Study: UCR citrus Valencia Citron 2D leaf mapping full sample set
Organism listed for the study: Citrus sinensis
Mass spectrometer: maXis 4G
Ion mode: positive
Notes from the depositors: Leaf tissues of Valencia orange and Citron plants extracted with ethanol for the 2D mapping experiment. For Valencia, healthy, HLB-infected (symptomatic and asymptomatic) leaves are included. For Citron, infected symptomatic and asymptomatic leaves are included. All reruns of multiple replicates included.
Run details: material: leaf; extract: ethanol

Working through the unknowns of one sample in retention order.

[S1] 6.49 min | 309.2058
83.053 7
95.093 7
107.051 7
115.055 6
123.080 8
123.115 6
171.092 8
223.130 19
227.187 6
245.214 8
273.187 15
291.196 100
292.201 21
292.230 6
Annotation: Ion C18H29O4+, likely [M+H]+ of C18H28O4; structure open. Confidence 0.79.
Fragment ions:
  115.055: C9H7+ (loss of C9H22O4)
  123.080: C8H11O+ (loss of C10H18O3)
  123.115: C9H15+ (loss of C9H14O4)
  291.196: C18H27O3+ (loss of H2O)

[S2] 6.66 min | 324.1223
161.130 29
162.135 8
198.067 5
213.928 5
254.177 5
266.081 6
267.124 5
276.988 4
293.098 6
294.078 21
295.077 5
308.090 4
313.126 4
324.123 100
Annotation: Ion formula probably C19H18NO4+.

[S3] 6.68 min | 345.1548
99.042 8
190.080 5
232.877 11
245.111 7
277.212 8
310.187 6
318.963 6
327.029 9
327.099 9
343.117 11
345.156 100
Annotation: The ion is C20H22N2NaO2+. This ion alone may not settle the call.

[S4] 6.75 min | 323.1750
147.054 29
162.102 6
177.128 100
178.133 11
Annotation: Ion formula probably C20H23N2O2+. Confidence 0.58.
Fragment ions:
  147.054: C8H7N2O+ (loss of C12H16O)
  177.128: C12H17O+ (loss of C8H6N2O)

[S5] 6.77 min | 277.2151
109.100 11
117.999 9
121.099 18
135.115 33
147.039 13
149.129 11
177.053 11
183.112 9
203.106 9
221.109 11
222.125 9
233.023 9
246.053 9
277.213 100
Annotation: Ion formula probably C18H29O2+.

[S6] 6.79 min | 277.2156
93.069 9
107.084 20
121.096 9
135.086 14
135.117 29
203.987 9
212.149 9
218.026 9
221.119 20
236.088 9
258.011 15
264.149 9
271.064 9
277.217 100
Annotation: Ion formula probably C18H29O2+.

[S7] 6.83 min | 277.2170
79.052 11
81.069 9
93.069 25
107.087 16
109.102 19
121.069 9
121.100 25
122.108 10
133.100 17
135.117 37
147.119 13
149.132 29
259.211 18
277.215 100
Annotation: The ion is C18H29O2+.

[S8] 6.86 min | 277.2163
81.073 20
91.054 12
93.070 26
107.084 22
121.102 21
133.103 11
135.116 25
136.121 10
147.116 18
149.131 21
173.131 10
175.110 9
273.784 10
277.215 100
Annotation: The ion is C18H29O2+.

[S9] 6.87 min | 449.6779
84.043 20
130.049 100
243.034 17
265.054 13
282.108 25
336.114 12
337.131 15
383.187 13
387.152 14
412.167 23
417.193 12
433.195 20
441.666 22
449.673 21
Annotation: Low-mass fragments fit 130.049 C5H8NO3+.

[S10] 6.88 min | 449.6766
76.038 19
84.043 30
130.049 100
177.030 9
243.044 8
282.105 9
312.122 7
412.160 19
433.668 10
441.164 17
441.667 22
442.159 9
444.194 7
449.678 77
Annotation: Low-mass fragments fit 130.049 C5H8NO3+, 76.038 C2H6NO2+.

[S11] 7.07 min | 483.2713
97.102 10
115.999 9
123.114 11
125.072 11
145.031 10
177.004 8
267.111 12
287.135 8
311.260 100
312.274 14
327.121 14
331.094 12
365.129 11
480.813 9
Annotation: The ion is C22H44O9P+. A better scan would help confirm this.

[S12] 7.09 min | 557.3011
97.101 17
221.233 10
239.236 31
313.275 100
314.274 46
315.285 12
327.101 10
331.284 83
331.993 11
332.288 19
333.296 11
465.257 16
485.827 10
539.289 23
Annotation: Probably SQMG 16:0, C25H48O11S, as [M+H]+. Confidence 0.75.
Fragment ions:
  97.101: C7H13+
  239.236: C16H31O+
  313.275: C19H37O3+
  331.284: C19H39O4+
  333.296: C19H41O4+
  539.289: C25H47O10S+ (loss of H2O)

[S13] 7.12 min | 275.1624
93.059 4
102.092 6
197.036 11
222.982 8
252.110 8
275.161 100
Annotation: The ion is C15H24NaO3+. This ion alone may not settle the call.

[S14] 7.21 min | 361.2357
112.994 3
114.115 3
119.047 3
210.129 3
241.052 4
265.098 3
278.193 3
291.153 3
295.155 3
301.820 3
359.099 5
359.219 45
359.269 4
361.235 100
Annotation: Ion formula probably C20H34NaO4+. A better scan would help confirm this.

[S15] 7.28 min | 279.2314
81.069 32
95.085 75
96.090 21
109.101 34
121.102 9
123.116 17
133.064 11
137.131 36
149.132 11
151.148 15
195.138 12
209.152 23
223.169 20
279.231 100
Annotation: The ion is C18H31O2+. Confidence 1.00.
Fragment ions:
  81.069: C6H9+ (loss of C12H22O2)
  95.085: C7H11+ (loss of C11H20O2)
  109.101: C8H13+ (loss of C10H18O2)
  121.102: C9H13+ (loss of C9H18O2)
  123.116: C9H15+ (loss of C9H16O2)
  133.064: C9H9O+ (loss of C9H22O)
  149.132: C11H17+ (loss of C7H14O2)
  151.148: C11H19+ (loss of C7H12O2)
  195.138: C12H19O2+ (loss of C6H12)
  209.152: C13H21O2+ (loss of C5H10)
  223.169: C14H23O2+ (loss of C4H8)
  279.231: C18H31O2+ precursor

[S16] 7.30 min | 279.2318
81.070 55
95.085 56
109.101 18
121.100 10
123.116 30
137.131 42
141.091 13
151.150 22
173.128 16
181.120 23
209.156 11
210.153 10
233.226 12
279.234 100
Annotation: Mass differences fit CH2O2 to 233.226. Ranked ion formulas (unconfirmed): C18H31O2+ (66% of fragment height). Assuming C18H31O2+: peaks explained: 233.226 C17H29+, 181.120 C11H17O2+, 141.091 C8H13O2+, 137.131 C10H17+, 123.116 C9H15+, 121.100 C9H13+, 109.101 C8H13+, 95.085 C7H11+, 81.070 C6H9+.

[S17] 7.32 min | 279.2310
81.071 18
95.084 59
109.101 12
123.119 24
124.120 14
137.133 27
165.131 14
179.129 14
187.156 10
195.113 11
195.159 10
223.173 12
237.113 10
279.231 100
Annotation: The ion is C18H31O2+.

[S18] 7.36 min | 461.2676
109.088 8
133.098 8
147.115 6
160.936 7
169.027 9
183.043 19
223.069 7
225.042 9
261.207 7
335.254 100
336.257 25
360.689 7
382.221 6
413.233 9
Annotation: Ion formula probably C23H42O7P+. A better scan would help confirm this.

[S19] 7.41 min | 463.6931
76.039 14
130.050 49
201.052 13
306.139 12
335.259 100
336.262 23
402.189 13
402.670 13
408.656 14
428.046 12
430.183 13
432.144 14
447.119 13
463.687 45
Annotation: Low-mass fragments fit 76.039 C2H6NO2+.

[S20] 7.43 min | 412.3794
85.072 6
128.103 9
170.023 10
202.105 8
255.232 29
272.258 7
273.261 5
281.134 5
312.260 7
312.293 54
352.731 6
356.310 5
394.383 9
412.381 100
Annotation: The ion is C25H50NO3+. A better scan would help confirm this.

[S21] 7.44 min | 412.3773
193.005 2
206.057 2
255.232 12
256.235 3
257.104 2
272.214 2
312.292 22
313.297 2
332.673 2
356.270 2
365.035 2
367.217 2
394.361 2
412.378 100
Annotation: Ion formula probably C25H50NO3+.

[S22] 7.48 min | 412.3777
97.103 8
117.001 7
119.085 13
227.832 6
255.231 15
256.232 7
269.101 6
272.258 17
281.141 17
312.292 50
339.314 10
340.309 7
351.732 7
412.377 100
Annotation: The ion is C25H50NO3+. A better scan would help confirm this.

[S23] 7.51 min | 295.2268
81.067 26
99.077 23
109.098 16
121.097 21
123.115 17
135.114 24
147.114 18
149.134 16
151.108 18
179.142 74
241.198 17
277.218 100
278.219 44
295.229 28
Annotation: The ion is C18H31O3+. A better scan would help confirm this.

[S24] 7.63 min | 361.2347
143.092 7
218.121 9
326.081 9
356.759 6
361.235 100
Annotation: Ion formula probably C20H34NaO4+. A better scan would help confirm this.

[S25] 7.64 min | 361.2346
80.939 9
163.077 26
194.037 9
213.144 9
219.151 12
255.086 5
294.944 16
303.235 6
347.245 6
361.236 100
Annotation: Ion formula probably C20H34NaO4+. A better scan would help confirm this.

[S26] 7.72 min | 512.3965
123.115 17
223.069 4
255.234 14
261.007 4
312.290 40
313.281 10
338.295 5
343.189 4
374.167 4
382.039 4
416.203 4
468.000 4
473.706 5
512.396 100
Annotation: Ion formula probably C29H54NO6+. A better scan would help confirm this. Confidence 0.73.
Fragment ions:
  123.115: C9H15+
  312.290: C19H38NO2+
  512.396: C29H54NO6+ precursor

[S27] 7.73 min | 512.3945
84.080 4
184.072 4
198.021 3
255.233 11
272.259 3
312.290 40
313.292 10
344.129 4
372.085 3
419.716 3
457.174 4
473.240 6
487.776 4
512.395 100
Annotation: Ion formula probably C29H54NO6+. Confidence 0.60.
Fragment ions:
  84.080: C5H10N+
  272.259: C16H34NO2+
  312.290: C19H38NO2+
  512.395: C29H54NO6+ precursor

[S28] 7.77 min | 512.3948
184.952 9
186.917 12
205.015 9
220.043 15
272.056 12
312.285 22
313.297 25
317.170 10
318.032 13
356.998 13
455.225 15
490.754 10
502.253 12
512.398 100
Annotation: Ion formula probably C29H54NO6+. A better scan would help confirm this.

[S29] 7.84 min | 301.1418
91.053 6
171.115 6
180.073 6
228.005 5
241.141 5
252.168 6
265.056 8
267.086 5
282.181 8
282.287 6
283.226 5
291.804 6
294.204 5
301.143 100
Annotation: Ion formula probably C16H22NaO4+. A better scan would help confirm this.
